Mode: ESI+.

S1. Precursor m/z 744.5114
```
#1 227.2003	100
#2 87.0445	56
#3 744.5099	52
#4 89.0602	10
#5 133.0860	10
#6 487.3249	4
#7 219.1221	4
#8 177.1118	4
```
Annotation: Low-mass fragments fit 89.0602 C4H9O2+, 87.0445 C4H7O2+. It comes off at 7.4 min.

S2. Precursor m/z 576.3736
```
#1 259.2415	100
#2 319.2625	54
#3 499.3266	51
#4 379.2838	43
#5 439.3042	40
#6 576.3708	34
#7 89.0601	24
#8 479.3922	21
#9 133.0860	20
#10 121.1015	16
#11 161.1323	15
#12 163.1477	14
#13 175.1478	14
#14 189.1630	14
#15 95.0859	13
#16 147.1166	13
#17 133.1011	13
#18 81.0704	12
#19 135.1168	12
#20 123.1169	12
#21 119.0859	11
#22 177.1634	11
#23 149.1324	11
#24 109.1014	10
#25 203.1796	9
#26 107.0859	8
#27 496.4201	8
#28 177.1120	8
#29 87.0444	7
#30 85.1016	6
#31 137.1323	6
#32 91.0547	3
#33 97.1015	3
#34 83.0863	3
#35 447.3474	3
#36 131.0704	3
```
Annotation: Low-mass fragments fit 163.1477 C12H19+, 161.1323 C12H17+, 149.1324 C11H17+, 147.1166 C11H15+, 137.1323 C10H17+, 135.1168 C10H15+, 123.1169 C9H15+, 121.1015 C9H13+, 119.0859 C9H11+, 109.1014 C8H13+, 107.0859 C8H11+, 95.0859 C7H11+, 89.0601 C4H9O2+, 87.0444 C4H7O2+, 85.1016 C6H13+, 81.0704 C6H9+. It comes off at 7.6 min.

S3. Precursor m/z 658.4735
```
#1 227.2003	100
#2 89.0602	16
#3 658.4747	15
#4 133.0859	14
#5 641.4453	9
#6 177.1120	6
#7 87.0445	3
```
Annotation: Low-mass fragments fit 89.0602 C4H9O2+. It comes off at 7.3 min.

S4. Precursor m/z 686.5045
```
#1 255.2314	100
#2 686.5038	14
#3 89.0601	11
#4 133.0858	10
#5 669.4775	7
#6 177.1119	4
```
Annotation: Low-mass fragments fit 89.0601 C4H9O2+. It comes off at 7.6 min.

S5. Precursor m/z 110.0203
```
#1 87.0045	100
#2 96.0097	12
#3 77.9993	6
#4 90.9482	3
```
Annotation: Probably not a sample metabolite as such: magnesium adduct ion, MgC2H4N3O+. It comes off at 7.5 min.

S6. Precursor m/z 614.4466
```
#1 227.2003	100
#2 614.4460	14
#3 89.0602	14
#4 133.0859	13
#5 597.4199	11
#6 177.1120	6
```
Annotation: Low-mass fragments fit 89.0602 C4H9O2+. It comes off at 7.4 min.

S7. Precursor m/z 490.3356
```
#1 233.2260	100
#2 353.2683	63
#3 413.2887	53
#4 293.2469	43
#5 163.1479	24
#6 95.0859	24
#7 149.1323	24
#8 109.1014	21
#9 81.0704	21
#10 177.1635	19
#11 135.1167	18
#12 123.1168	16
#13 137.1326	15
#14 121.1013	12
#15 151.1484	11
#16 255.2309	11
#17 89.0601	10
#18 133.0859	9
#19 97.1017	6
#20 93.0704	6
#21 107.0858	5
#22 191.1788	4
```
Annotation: Low-mass fragments fit 163.1479 C12H19+, 151.1484 C11H19+, 149.1323 C11H17+, 137.1326 C10H17+, 135.1167 C10H15+, 123.1168 C9H15+, 121.1013 C9H13+, 109.1014 C8H13+, 107.0858 C8H11+, 97.1017 C7H13+, 95.0859 C7H11+, 93.0704 C7H9+, 89.0601 C4H9O2+, 81.0704 C6H9+. It comes off at 7.6 min.

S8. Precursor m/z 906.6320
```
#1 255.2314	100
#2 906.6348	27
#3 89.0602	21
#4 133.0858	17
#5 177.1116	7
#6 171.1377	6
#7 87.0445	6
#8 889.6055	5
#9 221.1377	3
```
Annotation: Low-mass fragments fit 171.1377 C10H19O2+, 89.0602 C4H9O2+, 87.0445 C4H7O2+. It comes off at 7.6 min.

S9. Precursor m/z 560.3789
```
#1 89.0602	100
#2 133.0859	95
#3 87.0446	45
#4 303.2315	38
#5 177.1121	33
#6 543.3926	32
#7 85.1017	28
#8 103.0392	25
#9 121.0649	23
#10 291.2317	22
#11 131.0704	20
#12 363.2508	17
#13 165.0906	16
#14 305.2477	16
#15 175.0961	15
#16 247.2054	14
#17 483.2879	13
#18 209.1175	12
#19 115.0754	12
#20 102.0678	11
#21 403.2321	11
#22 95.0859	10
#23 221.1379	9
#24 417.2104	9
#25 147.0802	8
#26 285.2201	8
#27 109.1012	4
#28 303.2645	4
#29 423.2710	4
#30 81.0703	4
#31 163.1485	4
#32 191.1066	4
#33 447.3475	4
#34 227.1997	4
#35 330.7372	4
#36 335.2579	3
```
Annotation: Low-mass fragments fit 131.0704 C6H11O3+, 121.0649 C8H9O+, 115.0754 C6H11O2+, 103.0392 C4H7O3+, 95.0859 C7H11+, 89.0602 C4H9O2+, 87.0446 C4H7O2+, 85.1017 C6H13+. It comes off at 7.3 min.

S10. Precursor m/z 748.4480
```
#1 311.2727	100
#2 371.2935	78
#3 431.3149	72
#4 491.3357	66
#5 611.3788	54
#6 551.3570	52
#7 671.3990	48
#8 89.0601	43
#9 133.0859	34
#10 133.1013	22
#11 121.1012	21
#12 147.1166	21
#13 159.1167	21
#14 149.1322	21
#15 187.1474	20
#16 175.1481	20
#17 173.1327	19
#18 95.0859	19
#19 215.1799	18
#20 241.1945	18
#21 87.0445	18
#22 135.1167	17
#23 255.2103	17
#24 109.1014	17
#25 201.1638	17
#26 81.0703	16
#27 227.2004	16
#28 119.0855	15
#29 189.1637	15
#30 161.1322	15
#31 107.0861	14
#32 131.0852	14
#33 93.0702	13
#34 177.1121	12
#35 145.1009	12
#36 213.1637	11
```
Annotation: Low-mass fragments fit 173.1327 C13H17+, 161.1322 C12H17+, 159.1167 C12H15+, 149.1322 C11H17+, 147.1166 C11H15+, 145.1009 C11H13+, 135.1167 C10H15+, 131.0852 C10H11+, 121.1012 C9H13+, 119.0855 C9H11+, 109.1014 C8H13+, 107.0861 C8H11+, 95.0859 C7H11+, 93.0702 C7H9+, 89.0601 C4H9O2+, 87.0445 C4H7O2+, 81.0703 C6H9+. It comes off at 7.5 min.

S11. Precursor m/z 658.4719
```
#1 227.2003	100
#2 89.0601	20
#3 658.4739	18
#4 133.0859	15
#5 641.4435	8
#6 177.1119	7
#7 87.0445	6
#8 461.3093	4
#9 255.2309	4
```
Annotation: Low-mass fragments fit 89.0601 C4H9O2+, 87.0445 C4H7O2+. It comes off at 7.5 min.

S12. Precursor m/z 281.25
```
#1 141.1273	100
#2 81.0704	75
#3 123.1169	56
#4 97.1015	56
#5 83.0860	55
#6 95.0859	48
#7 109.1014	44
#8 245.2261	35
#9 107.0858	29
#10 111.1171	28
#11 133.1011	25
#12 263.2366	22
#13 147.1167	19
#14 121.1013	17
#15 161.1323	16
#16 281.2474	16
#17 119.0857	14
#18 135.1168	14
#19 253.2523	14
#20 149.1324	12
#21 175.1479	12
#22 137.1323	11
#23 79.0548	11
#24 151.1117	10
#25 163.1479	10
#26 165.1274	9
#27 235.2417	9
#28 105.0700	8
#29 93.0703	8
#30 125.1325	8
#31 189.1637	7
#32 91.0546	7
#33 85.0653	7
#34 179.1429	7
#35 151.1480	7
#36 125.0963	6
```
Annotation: The ion at 141.1273 would be the monomer if this is a proton-bound dimer. Low-mass fragments fit 85.0653 C5H9O+, 83.0860 C6H11+, 81.0704 C6H9+, 79.0548 C6H7+. It comes off at 7.4 min.

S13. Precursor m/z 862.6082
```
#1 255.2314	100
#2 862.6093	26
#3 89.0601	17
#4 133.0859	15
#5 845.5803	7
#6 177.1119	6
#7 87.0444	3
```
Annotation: Low-mass fragments fit 89.0601 C4H9O2+. It comes off at 7.6 min.

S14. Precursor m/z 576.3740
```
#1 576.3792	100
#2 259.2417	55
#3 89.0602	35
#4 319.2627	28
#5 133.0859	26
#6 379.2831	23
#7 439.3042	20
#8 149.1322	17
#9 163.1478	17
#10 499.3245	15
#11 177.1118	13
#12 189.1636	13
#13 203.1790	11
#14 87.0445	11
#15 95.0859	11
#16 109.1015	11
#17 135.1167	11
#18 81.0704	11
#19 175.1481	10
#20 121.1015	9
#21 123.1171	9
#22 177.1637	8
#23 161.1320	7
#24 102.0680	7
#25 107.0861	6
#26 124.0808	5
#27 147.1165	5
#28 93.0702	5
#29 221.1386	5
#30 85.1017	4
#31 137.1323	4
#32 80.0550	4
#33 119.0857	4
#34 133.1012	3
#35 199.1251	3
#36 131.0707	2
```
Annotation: Low-mass fragments fit 163.1478 C12H19+, 161.1320 C12H17+, 149.1322 C11H17+, 147.1165 C11H15+, 137.1323 C10H17+, 135.1167 C10H15+, 123.1171 C9H15+, 121.1015 C9H13+, 119.0857 C9H11+, 109.1015 C8H13+, 107.0861 C8H11+, 95.0859 C7H11+, 93.0702 C7H9+, 89.0602 C4H9O2+, 87.0445 C4H7O2+, 85.1017 C6H13+, 81.0704 C6H9+. It comes off at 7.3 min.

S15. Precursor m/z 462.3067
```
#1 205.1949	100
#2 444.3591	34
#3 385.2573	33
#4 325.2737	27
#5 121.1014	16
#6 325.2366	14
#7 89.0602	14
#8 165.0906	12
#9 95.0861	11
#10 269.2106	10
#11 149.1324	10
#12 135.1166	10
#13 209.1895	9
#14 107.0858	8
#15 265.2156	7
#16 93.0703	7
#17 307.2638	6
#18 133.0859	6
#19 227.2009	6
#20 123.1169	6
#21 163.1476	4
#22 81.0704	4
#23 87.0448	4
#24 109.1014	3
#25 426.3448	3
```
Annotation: Low-mass fragments fit 149.1324 C11H17+, 135.1166 C10H15+, 123.1169 C9H15+, 121.1014 C9H13+, 107.0858 C8H11+, 95.0861 C7H11+, 93.0703 C7H9+, 89.0602 C4H9O2+. It comes off at 7.4 min.

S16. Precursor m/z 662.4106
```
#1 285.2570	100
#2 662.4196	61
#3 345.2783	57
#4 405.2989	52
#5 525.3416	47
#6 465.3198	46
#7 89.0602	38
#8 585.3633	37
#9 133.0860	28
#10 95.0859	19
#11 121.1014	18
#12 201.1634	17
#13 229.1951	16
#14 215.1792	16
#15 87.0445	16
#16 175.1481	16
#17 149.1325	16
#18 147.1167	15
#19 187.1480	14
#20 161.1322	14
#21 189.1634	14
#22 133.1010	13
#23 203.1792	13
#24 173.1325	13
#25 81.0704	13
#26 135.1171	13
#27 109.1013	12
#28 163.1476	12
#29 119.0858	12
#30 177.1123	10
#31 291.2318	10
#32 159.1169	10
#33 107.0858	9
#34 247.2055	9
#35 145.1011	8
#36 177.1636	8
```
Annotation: Low-mass fragments fit 173.1325 C13H17+, 163.1476 C12H19+, 161.1322 C12H17+, 159.1169 C12H15+, 149.1325 C11H17+, 147.1167 C11H15+, 145.1011 C11H13+, 135.1171 C10H15+, 121.1014 C9H13+, 119.0858 C9H11+, 109.1013 C8H13+, 107.0858 C8H11+, 95.0859 C7H11+, 89.0602 C4H9O2+, 87.0445 C4H7O2+, 81.0704 C6H9+. It comes off at 7.5 min.

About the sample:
Organism: Homo sapiens
Acquired on: Q Exactive
Run details: method: Q Exactive; material: feces
Project: AMG SeedGrant
Accession: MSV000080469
